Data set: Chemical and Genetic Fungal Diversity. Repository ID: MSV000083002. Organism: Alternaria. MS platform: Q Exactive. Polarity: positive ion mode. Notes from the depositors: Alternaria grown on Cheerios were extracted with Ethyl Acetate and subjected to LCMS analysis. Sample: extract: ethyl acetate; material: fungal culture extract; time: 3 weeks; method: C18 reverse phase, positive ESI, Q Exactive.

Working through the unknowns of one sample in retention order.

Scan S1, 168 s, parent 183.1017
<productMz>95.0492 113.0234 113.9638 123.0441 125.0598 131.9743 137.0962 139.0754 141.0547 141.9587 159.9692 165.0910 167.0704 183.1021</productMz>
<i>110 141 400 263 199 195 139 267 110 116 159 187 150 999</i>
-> Ion C10H15O3+, likely [M+H]+ of C10H14O3; structure open. Confidence 0.86.
Peaks:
- 183.1021 precursor
- 167.0704 C9H11O3+ (loss of CH4)
- 165.0910 C10H13O2+ (loss of H2O)
- 141.0547 C7H9O3+ (loss of C3H6)
- 139.0754 C8H11O2+ (loss of C2H4O)
- 137.0962 C9H13O+ (loss of CH2O2)
- 125.0598 C7H9O2+ (loss of C3H6O)
- 123.0441 C7H7O2+ (loss of C3H8O)
- 113.0234 C5H5O3+ (loss of C5H10)
- 95.0492 C6H7O+ (loss of C4H8O2)

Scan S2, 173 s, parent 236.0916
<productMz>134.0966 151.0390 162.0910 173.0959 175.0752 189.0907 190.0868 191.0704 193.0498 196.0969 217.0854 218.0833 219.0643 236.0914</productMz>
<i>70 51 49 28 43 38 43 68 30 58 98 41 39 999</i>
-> Composition C12H14NO4+; not identified further. This scan alone may not settle the call. Confidence 0.96.
Peaks:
- 236.0914 precursor
- 219.0643 C12H11O4+ (loss of NH3)
- 193.0498 C10H9O4+ (loss of C2H5N)
- 191.0704 C11H11O3+ (loss of CH3NO)
- 190.0868 C11H12NO2+ (loss of CH2O2)
- 175.0752 C11H11O2+ (loss of CH3NO2)
- 162.0910 C10H12NO+ (loss of C2H2O3)
- 151.0390 C8H7O3+ (loss of C4H7NO)
- 134.0966 C9H12N+

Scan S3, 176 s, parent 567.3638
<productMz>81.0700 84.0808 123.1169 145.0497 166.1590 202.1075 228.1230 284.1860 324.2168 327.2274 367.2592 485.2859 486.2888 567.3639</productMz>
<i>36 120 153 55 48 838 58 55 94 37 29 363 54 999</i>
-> Ion C30H51N2O8+, likely [M+H]+ of C30H50N2O8; structure open. Confidence 0.89.
Peaks:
- 567.3639 precursor
- 485.2859 C24H41N2O8+ (loss of C6H10)
- 327.2274 C17H31N2O4+
- 324.2168 C18H30NO4+
- 284.1860 C15H26NO4+
- 228.1230 C11H18NO4+
- 202.1075 C9H16NO4+
- 166.1590 C11H20N+
- 145.0497 C6H9O4+
- 123.1169 C9H15+
- 84.0808 C5H10N+
- 81.0700 C6H9+

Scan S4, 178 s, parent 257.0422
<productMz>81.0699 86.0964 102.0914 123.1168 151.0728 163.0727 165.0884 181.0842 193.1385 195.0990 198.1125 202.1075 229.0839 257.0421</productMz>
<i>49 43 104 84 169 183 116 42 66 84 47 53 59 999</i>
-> By mass alone: 102.0914 C5H12NO+.

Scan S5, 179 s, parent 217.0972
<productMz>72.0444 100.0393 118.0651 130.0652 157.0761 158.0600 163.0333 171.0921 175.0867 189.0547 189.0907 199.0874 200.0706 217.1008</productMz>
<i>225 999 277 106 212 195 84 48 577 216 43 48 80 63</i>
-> Likely N-Acetyl-beta-oxotryptamine, CC(=O)NCC(=O)c1c[nH]c2ccccc12 (C12H12N2O2, [M+H]+). Class: Indoles and derivatives. Confidence 0.70.
Possible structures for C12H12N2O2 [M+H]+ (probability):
- 0.70 N-Acetyl-beta-oxotryptamine, CC(=O)NCC(=O)c1c[nH]c2ccccc12
- 0.04 N-[(1S)-1-(1H-indol-3-yl)-2-oxoethyl]acetamide, CC(=O)NC(C=O)c1c[nH]c2ccccc12
- 0.26 other
Peaks:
- 200.0706 C12H10NO2+ (loss of NH3)
- 199.0874 C12H11N2O+ (loss of H2O)
- 175.0867 C10H11N2O+ (loss of C2H2O)
- 171.0921 C11H11N2+ (loss of CH2O2)
- 158.0600 C10H8NO+ from *CC(=O)c1c[nH]c2ccccc12
- 157.0761 C10H9N2+ (loss of C2H4O2)
- 130.0652 C9H8N+ indolylmethyl (quinolinium)
- 118.0651 C8H8N+ from *c1c[nH]c2ccccc12
- 100.0393 C4H6NO2+ from *C(=O)CNC(C)=O
- 72.0444 C3H6NO+

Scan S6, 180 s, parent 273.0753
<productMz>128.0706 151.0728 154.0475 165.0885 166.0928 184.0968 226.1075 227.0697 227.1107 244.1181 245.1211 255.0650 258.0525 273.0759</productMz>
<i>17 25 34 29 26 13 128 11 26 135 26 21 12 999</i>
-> Best ion formula, uncertain: C15H13O5+.

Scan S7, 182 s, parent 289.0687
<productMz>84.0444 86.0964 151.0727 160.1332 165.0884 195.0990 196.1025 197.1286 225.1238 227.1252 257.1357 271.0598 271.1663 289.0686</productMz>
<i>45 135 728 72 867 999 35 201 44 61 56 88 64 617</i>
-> By mass alone: 86.0964 C5H12N+.

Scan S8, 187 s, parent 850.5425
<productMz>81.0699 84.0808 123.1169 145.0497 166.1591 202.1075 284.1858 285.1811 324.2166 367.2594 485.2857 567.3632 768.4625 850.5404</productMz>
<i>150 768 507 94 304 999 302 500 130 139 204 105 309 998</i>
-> By mass alone: 166.1591 C11H20N+, 145.0497 C6H9O4+, 123.1169 C9H15+, 84.0808 C5H10N+, 81.0699 C6H9+.
